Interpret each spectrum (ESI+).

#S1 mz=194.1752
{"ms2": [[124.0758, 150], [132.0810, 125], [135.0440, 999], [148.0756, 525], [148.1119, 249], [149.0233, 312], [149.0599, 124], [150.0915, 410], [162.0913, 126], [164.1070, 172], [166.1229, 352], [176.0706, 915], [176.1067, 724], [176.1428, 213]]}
No annotation. RT = 3.1 min

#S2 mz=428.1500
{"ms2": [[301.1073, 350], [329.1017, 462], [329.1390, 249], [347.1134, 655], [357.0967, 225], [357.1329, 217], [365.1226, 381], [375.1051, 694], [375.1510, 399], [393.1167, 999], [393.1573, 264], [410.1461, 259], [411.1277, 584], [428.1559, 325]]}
Not annotated. RT = 3.1 min

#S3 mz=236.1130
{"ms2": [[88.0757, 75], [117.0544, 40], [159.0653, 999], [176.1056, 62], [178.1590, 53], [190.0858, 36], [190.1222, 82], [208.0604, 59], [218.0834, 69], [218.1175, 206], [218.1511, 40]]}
[M+NH4]+ of C9H14O6, probably triacetin, CC(=O)OCC(COC(C)=O)OC(C)=O. RT = 3.1 min.
Structure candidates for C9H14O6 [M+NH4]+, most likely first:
- triacetin, CC(=O)OCC(COC(C)=O)OC(C)=O, p=0.79
- 1,1-diacetyloxypropan-2-yl acetate, CC(=O)OC(C)C(OC(C)=O)OC(C)=O, p=0.04
- none of these, p=0.17
Annotated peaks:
- 117.0544 = C5H9O3+
- 159.0653 = C7H11O4+ loss of C2H7NO2

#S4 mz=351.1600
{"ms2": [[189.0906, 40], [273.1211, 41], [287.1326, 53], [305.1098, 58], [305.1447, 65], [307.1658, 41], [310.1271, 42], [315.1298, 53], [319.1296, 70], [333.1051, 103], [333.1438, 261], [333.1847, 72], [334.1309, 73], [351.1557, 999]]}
Probably not a sample metabolite as such: calcium adduct ion, CaC16H27N2O4+. RT = 3.0 min

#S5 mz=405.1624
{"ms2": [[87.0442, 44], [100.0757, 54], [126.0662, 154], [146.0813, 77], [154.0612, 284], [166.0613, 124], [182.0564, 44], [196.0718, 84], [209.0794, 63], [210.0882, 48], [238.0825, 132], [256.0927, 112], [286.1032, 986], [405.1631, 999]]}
Fragments with one fitting formula: 154.0612 C6H8N3O2+, 146.0813 C6H12NO3+, 126.0662 C5H8N3O+, 100.0757 C5H10NO+. Ranked ion formulas (unconfirmed): C15H25N4O9+ (score 0.20, explains 97%). RT = 3.0 min

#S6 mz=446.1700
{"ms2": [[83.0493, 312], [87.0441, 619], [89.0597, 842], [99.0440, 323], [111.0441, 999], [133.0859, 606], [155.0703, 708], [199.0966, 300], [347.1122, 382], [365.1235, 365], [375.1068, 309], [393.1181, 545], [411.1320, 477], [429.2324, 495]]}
Losses from the precursor: H2O + NH3 to 411.1320. Fragments with one fitting formula: 155.0703 C8H11O3+, 133.0859 C6H13O3+, 111.0441 C6H7O2+, 99.0440 C5H7O2+, 89.0597 C4H9O2+, 87.0441 C4H7O2+, 83.0493 C5H7O+. RT = 3.1 min

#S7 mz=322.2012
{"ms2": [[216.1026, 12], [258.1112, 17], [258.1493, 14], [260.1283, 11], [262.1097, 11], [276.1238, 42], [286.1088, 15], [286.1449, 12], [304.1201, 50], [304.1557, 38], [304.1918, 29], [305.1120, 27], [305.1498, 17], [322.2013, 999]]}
Ion formula probably C18H28NO4+. RT = 3.1 min

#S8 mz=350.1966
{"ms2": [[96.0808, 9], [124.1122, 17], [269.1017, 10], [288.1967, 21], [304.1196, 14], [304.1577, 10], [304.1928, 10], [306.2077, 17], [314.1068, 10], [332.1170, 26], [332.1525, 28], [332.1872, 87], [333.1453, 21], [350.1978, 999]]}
Ion formula probably C19H28NO5+. RT = 3.1 min

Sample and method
Source given for the study: environmental samples
Mass spectrometer: Q Exactive
Sample: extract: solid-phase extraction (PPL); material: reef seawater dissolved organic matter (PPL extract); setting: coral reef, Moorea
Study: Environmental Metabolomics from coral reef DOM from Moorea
